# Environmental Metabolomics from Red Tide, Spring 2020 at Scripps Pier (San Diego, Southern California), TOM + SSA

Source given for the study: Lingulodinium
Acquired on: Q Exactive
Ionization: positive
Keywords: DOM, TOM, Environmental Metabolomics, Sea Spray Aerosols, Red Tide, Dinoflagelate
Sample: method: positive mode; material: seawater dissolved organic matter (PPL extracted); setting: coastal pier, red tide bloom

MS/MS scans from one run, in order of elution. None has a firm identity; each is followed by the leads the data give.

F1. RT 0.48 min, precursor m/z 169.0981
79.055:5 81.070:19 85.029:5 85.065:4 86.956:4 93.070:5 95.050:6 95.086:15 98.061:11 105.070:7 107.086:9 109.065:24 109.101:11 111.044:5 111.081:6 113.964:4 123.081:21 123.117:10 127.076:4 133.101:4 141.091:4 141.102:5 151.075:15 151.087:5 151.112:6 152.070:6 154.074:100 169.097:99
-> By mass alone: 152.070 C8H10NO2+, 151.087 C8H11N2O+, 141.102 C7H13N2O+, 123.081 C8H11O+, 111.081 C7H11O+, 111.044 C6H7O2+, 109.065 C7H9O+, 107.086 C8H11+, 105.070 C8H9+, 98.061 C5H8NO+, 95.086 C7H11+, 95.050 C6H7O+, 81.070 C6H9+, 79.055 C6H7+. No confident formula. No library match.

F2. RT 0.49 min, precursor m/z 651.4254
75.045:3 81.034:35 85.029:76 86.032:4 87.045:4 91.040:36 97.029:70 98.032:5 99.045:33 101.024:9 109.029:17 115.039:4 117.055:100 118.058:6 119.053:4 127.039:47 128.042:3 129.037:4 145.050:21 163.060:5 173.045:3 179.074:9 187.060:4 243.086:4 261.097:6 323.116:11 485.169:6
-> Ranked ion formulas (unconfirmed): C40H59O7+ (score 0.75, explains 82%). If right, neutral C40H58O7, [M+H]+. Under C40H59O7+: fragment formulas: 261.097 C11H17O7+, 243.086 C11H15O6+, 187.060 C8H11O5+, 163.060 C6H11O5+, 145.050 C6H9O4+, 127.039 C6H7O3+, 117.055 C5H9O3+, 115.039 C5H7O3+, 109.029 C6H5O2+, 101.024 C4H5O3+, 99.045 C5H7O2+, 97.029 C5H5O2+, 91.040 C3H7O3+, 85.029 C4H5O2+, 81.034 C5H5O+. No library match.

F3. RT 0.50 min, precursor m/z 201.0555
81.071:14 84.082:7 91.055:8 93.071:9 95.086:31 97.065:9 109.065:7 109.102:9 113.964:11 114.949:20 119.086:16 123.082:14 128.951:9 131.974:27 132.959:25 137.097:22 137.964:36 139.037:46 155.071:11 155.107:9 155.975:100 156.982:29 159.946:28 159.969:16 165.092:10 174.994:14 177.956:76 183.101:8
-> Ion formula C7H14NaO3S+; adduct and structure open. Another ion of the same compound would help confirm this. Some main peaks are unassigned, so the spectrum may be mixed.

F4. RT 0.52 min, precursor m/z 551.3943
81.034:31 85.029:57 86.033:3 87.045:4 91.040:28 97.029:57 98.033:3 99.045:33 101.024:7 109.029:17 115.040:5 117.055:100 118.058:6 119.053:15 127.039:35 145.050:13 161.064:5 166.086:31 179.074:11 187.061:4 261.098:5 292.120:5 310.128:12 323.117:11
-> By mass alone: 145.050 C6H9O4+, 127.039 C6H7O3+, 117.055 C5H9O3+, 109.029 C6H5O2+, 101.024 C4H5O3+, 99.045 C5H7O2+, 97.029 C5H5O2+, 91.040 C3H7O3+, 85.029 C4H5O2+, 81.034 C5H5O+. No confident formula. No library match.

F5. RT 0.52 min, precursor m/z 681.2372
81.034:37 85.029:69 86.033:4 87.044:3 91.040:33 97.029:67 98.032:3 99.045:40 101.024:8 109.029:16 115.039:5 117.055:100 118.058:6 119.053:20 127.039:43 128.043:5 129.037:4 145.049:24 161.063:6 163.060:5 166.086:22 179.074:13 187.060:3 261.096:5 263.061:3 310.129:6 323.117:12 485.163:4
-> By mass alone: 127.039 C6H7O3+, 117.055 C5H9O3+, 109.029 C6H5O2+, 101.024 C4H5O3+, 99.045 C5H7O2+, 97.029 C5H5O2+, 91.040 C3H7O3+, 85.029 C4H5O2+, 81.034 C5H5O+. No confident formula. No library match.

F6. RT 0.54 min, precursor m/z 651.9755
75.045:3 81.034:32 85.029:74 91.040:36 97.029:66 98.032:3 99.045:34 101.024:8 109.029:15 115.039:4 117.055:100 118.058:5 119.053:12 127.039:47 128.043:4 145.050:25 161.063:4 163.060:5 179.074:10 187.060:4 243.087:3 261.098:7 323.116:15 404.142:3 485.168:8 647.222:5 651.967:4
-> By mass alone: 127.039 C6H7O3+, 117.055 C5H9O3+, 109.029 C6H5O2+, 101.024 C4H5O3+, 99.045 C5H7O2+, 97.029 C5H5O2+, 91.040 C3H7O3+, 85.029 C4H5O2+, 81.034 C5H5O+. No confident formula. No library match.

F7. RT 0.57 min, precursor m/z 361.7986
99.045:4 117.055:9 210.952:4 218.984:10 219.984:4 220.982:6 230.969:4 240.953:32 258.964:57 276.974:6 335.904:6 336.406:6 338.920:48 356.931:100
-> Likely inorganic or metal-containing ion. (p = 0.65)

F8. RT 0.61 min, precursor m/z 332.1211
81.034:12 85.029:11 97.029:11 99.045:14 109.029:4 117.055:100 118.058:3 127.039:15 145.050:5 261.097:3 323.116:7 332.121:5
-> By mass alone: 127.039 C6H7O3+, 117.055 C5H9O3+, 99.045 C5H7O2+, 97.029 C5H5O2+, 85.029 C4H5O2+, 81.034 C5H5O+. No confident formula. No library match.

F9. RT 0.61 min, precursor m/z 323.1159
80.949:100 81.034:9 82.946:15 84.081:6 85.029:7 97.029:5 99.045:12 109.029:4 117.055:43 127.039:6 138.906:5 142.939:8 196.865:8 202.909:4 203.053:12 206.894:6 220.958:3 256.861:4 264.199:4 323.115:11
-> Best ion formula, uncertain: C13H23O7S+. Another ion of the same compound would help confirm this. Some main peaks are unassigned, so the spectrum may be mixed.

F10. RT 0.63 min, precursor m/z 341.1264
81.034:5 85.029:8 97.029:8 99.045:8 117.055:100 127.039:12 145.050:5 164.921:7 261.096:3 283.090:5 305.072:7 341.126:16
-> Best ion formula, uncertain: C13H25O8S+. (p = 0.75).
Peaks: 341.126 = C13H25O8S+ (precursor) | 145.050 = C6H9O4+ | 127.039 = C6H7O3+ | 117.055 = C5H9O3+ | 99.045 = C5H7O2+ | 97.029 = C5H5O2+ | 85.029 = C4H5O2+ | 81.034 = C5H5O+

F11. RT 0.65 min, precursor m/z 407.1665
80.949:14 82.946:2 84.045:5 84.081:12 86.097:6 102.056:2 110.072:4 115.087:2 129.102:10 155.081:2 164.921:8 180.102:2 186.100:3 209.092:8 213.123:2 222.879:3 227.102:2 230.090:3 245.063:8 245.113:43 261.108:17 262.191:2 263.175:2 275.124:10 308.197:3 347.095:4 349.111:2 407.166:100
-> Likely formula C16H26N2O10 ([M+H]+, ion C16H27N2O10+). (p = 0.81).
Peaks: 407.166 = C16H27N2O10+ (precursor) | 275.124 = C11H19N2O6+ | 261.108 = C10H17N2O6+ | 245.113 = C10H17N2O5+ | 227.102 = C10H15N2O4+ | 213.123 = C10H17N2O3+ | 209.092 = C10H13N2O3+ | 180.102 = C10H14NO2+ | 155.081 = C7H11N2O2+ | 115.087 = C5H11N2O+ | 102.056 = C4H8NO2+ | 86.097 = C5H12N+ | 84.081 = C5H10N+ | 84.045 = C4H6NO+
Candidates for C16H26N2O10 [M+H]+, with the chance of each: COC1=C(N)CC(O)(COC2C(CO)OC(O)C(O)C2O)CC1=NCC(=O)O (in silico): 0.14 | other: 0.86

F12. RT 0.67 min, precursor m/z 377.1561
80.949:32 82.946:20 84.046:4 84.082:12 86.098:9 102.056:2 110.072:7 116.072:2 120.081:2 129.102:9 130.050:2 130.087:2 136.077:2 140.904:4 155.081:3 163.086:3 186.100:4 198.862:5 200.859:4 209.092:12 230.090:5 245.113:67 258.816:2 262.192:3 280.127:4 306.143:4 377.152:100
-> By mass alone: 110.072 C5H8N3+. No confident formula. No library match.

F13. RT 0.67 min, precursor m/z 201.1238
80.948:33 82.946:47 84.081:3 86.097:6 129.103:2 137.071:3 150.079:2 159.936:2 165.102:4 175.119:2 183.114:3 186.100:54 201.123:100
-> Best ion formula, uncertain: C9H17N2O3+.

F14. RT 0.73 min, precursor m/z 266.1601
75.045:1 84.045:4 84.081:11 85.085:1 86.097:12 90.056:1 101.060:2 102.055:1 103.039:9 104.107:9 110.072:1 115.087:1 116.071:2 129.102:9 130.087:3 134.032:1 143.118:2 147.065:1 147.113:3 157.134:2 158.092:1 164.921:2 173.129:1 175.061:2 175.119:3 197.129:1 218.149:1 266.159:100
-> Neutral losses: C6H10O5 to 104.107, C6H12O6 to 86.097. By mass alone: 173.129 C8H17N2O2+, 157.134 C8H17N2O+, 147.113 C6H15N2O2+, 147.065 C6H11O4+, 143.118 C7H15N2O+, 130.087 C6H12NO2+, 116.071 C5H10NO2+, 115.087 C5H11N2O+, 110.072 C5H8N3+, 104.107 C5H14NO+, 103.039 C4H7O3+, 102.055 C4H8NO2+, 101.060 C5H9O2+, 90.056 C3H8NO2+, 86.097 C5H12N+, 84.081 C5H10N+, 75.045 C3H7O2+. No confident formula. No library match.

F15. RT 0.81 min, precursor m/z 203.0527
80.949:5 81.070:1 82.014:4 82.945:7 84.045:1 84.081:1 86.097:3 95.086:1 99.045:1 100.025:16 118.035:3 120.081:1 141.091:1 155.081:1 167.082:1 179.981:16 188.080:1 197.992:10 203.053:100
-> No confident formula. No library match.

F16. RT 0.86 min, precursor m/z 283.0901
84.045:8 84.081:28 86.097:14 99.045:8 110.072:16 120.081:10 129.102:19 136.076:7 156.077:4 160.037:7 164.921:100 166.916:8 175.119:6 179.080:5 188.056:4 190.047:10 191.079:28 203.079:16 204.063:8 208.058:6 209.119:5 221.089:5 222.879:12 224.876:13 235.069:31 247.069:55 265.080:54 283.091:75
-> Likely formula C10H16N2O6 ([M+Na]+, ion C10H16N2NaO6+). Another ion of the same compound would help confirm this. (p = 0.92).
Peaks: 283.091 = C10H16N2NaO6+ (precursor) | 265.080 = C10H14N2NaO5+ (loss of H2O) | 235.069 = C9H12N2NaO4+ (loss of CH4O2) | 221.089 = C9H14N2NaO3+ (loss of CH2O3) | 208.058 = C8H11NNaO4+ (loss of C2H5NO2) | 204.063 = C9H11NNaO3+ (loss of CH5NO3) | 203.079 = C9H12N2NaO2+ (loss of CH4O4) | 191.079 = C8H12N2NaO2+ (loss of C2H4O4) | 190.047 = C8H9NNaO3+ (loss of C2H7NO3) | 179.080 = C7H12N2NaO2+ | 160.037 = C7H7NNaO2+ | 136.076 = C8H10NO+ | 99.045 = C5H7O2+ | 86.097 = C5H12N+ | 84.081 = C5H10N+ | 84.045 = C4H6NO+

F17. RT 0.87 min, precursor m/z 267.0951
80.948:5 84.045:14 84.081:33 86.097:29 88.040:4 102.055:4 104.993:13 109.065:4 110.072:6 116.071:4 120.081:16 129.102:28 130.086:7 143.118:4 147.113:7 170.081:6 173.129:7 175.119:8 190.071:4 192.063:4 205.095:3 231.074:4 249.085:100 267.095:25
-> Best ion formula, uncertain: C10H16N2NaO5+. (p = 0.53).
Peaks: 267.095 = C10H16N2NaO5+ (precursor) | 249.085 = C10H14N2NaO4+ (loss of H2O) | 192.063 = C8H11NNaO3+ (loss of C2H5NO2) | 190.071 = C7H12NO5+ (loss of C3H4NNa) | 170.081 = C8H12NO3+ (loss of C2H4NNaO2) | 147.113 = C6H15N2O2+ | 130.086 = C6H12NO2+ | 116.071 = C5H10NO2+ | 86.097 = C5H12N+ | 84.081 = C5H10N+ | 84.045 = C4H6NO+
Candidates for C10H16N2O5 [M+Na]+, with the chance of each: Palythine, COC1=C(NCC(=O)O)CC(O)(CO)CC1=N: 0.15 | other: 0.85

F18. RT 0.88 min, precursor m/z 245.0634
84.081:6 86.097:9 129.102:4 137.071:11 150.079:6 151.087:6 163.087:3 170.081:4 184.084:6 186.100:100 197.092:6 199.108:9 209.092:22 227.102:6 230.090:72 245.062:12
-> By mass alone: 137.071 C7H9N2O+. No confident formula. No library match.

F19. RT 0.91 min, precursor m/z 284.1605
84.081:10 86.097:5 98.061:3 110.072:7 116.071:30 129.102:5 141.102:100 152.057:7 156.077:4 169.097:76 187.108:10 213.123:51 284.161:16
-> Likely Ala-Pro-Pro, CC(N)C(=O)N1CCCC1C(=O)N1CCCC1C(=O)O or a close isomer (C13H21N3O4, [M+H]+). (p = 0.71).
Peaks: 284.161 = C13H22N3O4+ (precursor) | 213.123 = C10H17N2O3+ (loss of C3H5NO) | 187.108 = C8H15N2O3+ (loss of C5H7NO) | 169.097 = C8H13N2O2+ | 141.102 = C7H13N2O+ | 116.071 = C5H10NO2+ | 110.072 = C5H8N3+ | 86.097 = C5H12N+ | 84.081 = C5H10N+
Candidates for C13H21N3O4 [M+H]+, with the chance of each: Ala-Pro-Pro, CC(N)C(=O)N1CCCC1C(=O)N1CCCC1C(=O)O: 0.71 | other: 0.29
